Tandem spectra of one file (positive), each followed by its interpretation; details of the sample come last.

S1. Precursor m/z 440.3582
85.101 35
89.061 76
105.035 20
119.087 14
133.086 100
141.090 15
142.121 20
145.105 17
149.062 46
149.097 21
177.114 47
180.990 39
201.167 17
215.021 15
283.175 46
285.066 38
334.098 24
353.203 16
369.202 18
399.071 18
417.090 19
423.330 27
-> Tentative composition C22H50NO7+. Confidence 0.75. RT 6.4 min.
Annotated peaks: 423.330 C22H47O7+ (NH3 lost) | 283.175 C12H27O7+ (C10H23N lost) | 149.097 C10H13O+ | 149.062 C9H9O2+ | 141.090 C8H13O2+ | 133.086 C6H13O3+ | 119.087 C9H11+ | 105.035 C7H5O+ | 89.061 C4H9O2+ | 85.101 C6H13+

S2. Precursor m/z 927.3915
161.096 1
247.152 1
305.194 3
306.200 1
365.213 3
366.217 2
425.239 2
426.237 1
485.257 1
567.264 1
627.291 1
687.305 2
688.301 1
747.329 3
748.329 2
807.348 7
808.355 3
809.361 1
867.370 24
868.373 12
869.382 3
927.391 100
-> Losses from the precursor: C2H4O2 to 867.370, C6H12O6 to 747.329. RT 5.9 min.

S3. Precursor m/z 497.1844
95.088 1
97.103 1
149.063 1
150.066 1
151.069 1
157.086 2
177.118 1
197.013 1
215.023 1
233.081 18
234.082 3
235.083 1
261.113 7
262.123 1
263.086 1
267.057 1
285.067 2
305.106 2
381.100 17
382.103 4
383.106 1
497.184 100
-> Likely formula C25H30O9 ([M+Na]+, ion C25H30NaO9+). A better scan would help confirm this. Confidence 0.85. RT 5.7 min.
Annotated peaks: 497.184 C25H30NaO9+ precursor | 381.100 C19H18NaO7+ (C6H12O2 lost) | 261.113 C15H17O4+ | 157.086 C8H13O3+

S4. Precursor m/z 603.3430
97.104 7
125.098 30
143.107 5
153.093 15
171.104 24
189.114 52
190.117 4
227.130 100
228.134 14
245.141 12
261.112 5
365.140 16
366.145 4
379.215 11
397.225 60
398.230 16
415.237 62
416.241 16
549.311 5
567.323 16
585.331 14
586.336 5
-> Tentative composition C30H51O12+. RT 5.8 min.
Annotated peaks: 585.331 C30H49O11+ (H2O lost) | 567.323 C30H47O10+ (2 H2O lost) | 549.311 C30H45O9+ (3 H2O lost) | 415.237 C21H35O8+ (C9H16O4 lost) | 397.225 C21H33O7+ | 379.215 C21H31O6+ | 261.112 C15H17O4+ | 245.141 C12H21O5+ | 227.130 C12H19O4+ | 189.114 C9H17O4+ | 143.107 C8H15O2+ | 125.098 C8H13O+

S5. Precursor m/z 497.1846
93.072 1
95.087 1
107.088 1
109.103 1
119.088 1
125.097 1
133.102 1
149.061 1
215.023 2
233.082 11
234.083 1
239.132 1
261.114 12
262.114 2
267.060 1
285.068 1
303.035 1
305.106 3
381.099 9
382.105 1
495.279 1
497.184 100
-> Tentative composition C25H30NaO9+. A better scan would help confirm this. Confidence 0.72. RT 5.6 min.
Annotated peaks: 497.184 C25H30NaO9+ precursor | 381.099 C19H18NaO7+ (C6H12O2 lost) | 267.060 C14H12NaO4+ | 261.114 C15H17O4+ | 233.082 C13H13O4+ | 149.061 C9H9O2+ | 133.102 C10H13+ | 125.097 C8H13O+ | 119.088 C9H11+ | 109.103 C8H13+ | 95.087 C7H11+

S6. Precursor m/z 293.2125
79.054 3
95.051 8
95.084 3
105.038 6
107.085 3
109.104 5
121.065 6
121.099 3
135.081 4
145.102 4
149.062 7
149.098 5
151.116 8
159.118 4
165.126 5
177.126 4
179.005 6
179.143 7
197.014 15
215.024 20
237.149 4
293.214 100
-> Ion formula C18H29O3+; adduct and structure open. A better scan would help confirm this. Confidence 0.97. RT 6.3 min.
Candidates for C18H28O3 [M+H]+, with the chance of each: 6% FA 18:4+1O, CCC=CCC1C(=O)C=CC1CCCCCCCC(=O)O | 5% 8-[5-[(E)-hex-1-enyl]furan-2-yl]octanoic acid, CCCCC=Cc1ccc(CCCCCCCC(=O)O)o1 | 89% none of these
Annotated peaks: 293.214 C18H29O3+ precursor | 237.149 C14H21O3+ (C4H8 lost) | 179.143 C12H19O+ (C6H10O2 lost) | 177.126 C12H17O+ (C6H12O2 lost) | 165.126 C11H17O+ (C7H12O2 lost) | 159.118 C12H15+ (C6H14O3 lost) | 149.098 C10H13O+ (C8H16O2 lost) | 149.062 C9H9O2+ (C9H20O lost) | 145.102 C11H13+ (C7H16O3 lost) | 135.081 C9H11O+ (C9H18O2 lost) | 121.065 C8H9O+ (C10H20O2 lost) | 107.085 C8H11+ (C10H18O3 lost) | 95.084 C7H11+ (C11H18O3 lost) | 95.051 C6H7O+ (C12H22O2 lost) | 79.054 C6H7+

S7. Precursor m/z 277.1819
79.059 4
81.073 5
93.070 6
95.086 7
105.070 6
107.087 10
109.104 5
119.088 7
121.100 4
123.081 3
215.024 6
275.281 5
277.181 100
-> Tentative composition C17H25O3+. Confidence 0.76. RT 5.5 min.
Annotated peaks: 277.181 C17H25O3+ precursor | 123.081 C8H11O+ (C9H14O2 lost) | 121.100 C9H13+ (C8H12O3 lost) | 107.087 C8H11+ (C9H14O3 lost) | 105.070 C8H9+ (C9H16O3 lost) | 95.086 C7H11+ (C10H14O3 lost) | 93.070 C7H9+ (C10H16O3 lost)

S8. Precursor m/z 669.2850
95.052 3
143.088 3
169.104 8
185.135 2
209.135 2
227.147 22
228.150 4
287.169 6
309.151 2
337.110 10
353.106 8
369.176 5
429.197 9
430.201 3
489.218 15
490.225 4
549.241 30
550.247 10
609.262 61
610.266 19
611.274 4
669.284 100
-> Losses from the precursor: C2H4O2 to 609.262, C6H12O6 to 489.218. RT 5.3 min.

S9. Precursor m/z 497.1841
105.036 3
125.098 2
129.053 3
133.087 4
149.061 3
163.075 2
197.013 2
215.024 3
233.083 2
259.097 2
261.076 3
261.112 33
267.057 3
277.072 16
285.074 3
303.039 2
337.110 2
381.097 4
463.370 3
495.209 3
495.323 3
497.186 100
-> Formula candidates: C24H33O9S+ (score 0.14, explains 84%). RT 5.6 min.

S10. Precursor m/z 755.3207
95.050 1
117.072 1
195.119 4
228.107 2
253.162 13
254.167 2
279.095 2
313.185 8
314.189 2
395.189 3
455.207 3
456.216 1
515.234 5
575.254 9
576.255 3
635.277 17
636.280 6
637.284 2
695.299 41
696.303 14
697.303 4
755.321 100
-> Losses from the precursor: C2H4O2 to 695.299, C6H12O6 to 575.254. RT 5.5 min.

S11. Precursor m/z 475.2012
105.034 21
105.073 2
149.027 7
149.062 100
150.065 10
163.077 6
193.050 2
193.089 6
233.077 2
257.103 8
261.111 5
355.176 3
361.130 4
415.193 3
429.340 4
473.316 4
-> Ion formula C25H31O9+; adduct and structure open. Another ion of the same compound would help confirm this. Some main peaks are unassigned, so the spectrum may be mixed. RT 5.7 min.

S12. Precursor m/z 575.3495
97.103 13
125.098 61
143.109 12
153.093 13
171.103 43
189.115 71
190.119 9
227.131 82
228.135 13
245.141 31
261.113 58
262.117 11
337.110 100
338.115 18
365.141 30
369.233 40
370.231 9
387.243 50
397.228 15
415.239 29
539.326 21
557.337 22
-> Tentative composition C29H51O11+. RT 5.8 min.
Annotated peaks: 557.337 C29H49O10+ (H2O lost) | 539.326 C29H47O9+ (2 H2O lost) | 387.243 C20H35O7+ (C9H16O4 lost) | 365.141 C15H25O10+ | 337.110 C13H21O10+ | 261.113 C15H17O4+ | 245.141 C12H21O5+ | 171.103 C9H15O3+ | 143.109 C8H15O2+ | 125.098 C8H13O+ | 97.103 C7H13+

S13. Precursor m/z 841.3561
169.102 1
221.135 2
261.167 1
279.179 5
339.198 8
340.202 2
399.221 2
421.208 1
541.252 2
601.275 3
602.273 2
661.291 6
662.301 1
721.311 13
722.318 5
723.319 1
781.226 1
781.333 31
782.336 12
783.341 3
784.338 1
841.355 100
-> Losses from the precursor: C2H4O2 to 781.333, C6H12O6 to 661.291. RT 5.7 min.

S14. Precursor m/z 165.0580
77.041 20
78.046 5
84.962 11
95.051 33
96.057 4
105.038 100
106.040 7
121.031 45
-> Formula candidates: C6H13O3S+ (score 0.74, explains 84%). The first would be C6H12O3S as [M+H]+. If C6H13O3S+: main product ions: 121.031 C4H9O2S+, 105.038 C4H9OS+, 95.051 C6H7O+, 77.041 C3H9S+. Losses from the precursor: C2H4O2 to 105.038. RT 5.2 min.

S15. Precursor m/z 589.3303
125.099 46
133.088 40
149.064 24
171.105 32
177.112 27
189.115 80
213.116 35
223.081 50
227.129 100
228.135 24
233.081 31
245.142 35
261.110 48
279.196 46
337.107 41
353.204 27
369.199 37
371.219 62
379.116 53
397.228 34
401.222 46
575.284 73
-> Unassigned. RT 5.7 min.

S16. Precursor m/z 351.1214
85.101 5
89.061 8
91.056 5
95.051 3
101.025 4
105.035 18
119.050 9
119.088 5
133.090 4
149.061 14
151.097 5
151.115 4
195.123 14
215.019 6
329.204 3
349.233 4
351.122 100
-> Tentative composition C21H19O5+. A better scan would help confirm this. Confidence 0.88. RT 6.4 min.
Annotated peaks: 351.122 C21H19O5+ precursor | 149.061 C9H9O2+ | 119.050 C8H7O+ | 105.035 C7H5O+ | 101.025 C4H5O3+ | 95.051 C6H7O+ | 91.056 C7H7+

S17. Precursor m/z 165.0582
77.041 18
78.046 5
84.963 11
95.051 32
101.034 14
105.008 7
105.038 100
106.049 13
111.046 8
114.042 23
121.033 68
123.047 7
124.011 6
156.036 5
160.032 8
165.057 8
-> Formula candidates: C6H13O3S+ (score 0.57, explains 58%). The first would be C6H12O3S as [M+H]+. If C6H13O3S+: fragments: 123.047 C4H11O2S+, 121.033 C4H9O2S+, 111.046 C6H7O2+, 105.038 C4H9OS+, 95.051 C6H7O+, 77.041 C3H9S+. Losses from the precursor: C2H4O2 to 105.038. RT 5.2 min.

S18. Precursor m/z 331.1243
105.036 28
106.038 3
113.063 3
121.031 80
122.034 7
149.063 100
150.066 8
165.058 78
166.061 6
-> Formula candidates: C16H19N4O2S+ (score 0.18, explains 96%). RT 5.2 min.

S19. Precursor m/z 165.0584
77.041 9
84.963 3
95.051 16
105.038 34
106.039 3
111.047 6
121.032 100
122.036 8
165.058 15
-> Formula candidates: C6H13O3S+ (score 0.41, explains 72%). Losses from the precursor: C2H4O2 to 105.038. Small ions: 95.051 C6H7O+. RT 5.2 min.

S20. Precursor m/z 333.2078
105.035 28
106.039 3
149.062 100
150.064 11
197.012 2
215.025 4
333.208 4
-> Tentative composition C18H30NaO4+. Another ion of the same compound would help confirm this. Confidence 0.86. RT 5.8 min.
Annotated peaks: 149.062 C9H9O2+ (C9H21NaO2 lost) | 105.035 C7H5O+

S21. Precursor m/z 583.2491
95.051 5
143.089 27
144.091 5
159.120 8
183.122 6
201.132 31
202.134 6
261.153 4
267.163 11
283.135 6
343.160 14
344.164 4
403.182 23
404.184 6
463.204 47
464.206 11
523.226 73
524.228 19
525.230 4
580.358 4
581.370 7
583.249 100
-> Tentative composition C33H35N4O6+. A better scan would help confirm this. Confidence 0.76. RT 5.1 min.
Candidates for C33H34N4O6 [M+H]+, with the chance of each: 5% C=CC1=C(C)C(=O)NC1=Cc1[nH]c(Cc2[nH]c3c(c2CCC(=O)O)C(C)C2=C(C=C)C(=O)NC2=C3)c(CCC(=O)O)c1C | 5% C=Cc1c(C=C2NC(=O)C(CCC(=O)O)=C2C)[nH]c(C=c2[nH]c(=CC3=NC(=O)C(CCC(=O)O)=C3C)c(C)c2C=C)c1C | 3% C=CC1=C(C)C(=Cc2[nH]c(C=C3NC(=O)C(CCC(=O)O)=C3C)c(C)c2C=C)N=C1C=C1NC(=O)C(CCC(=O)O)=C1C | 87% none of these
Annotated peaks: 523.226 C32H31N2O5+ (CH4N2O lost) | 463.204 C30H27N2O3+ (C3H8N2O3 lost) | 403.182 C28H23N2O+ (C5H12N2O5 lost) | 343.160 C14H23N4O6+ | 283.135 C18H19O3+ | 267.163 C16H19N4+ | 95.051 C6H7O+

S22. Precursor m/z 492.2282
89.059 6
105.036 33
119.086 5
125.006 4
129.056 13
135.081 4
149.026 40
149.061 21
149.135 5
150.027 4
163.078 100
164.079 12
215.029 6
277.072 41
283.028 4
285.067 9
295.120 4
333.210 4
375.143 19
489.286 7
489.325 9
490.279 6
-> Tentative composition C25H34NO9+. Another ion of the same compound would help confirm this. RT 5.8 min.

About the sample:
Sample origin: Homo sapiens
Mass spectrometer: maXis
Preparation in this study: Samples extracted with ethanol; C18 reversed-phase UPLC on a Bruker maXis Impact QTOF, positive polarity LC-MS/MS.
Clinical group: healthy late preterm infant
Material: oral cavity swab
Method: C18 RP-UPLC maXis Impact positive mode
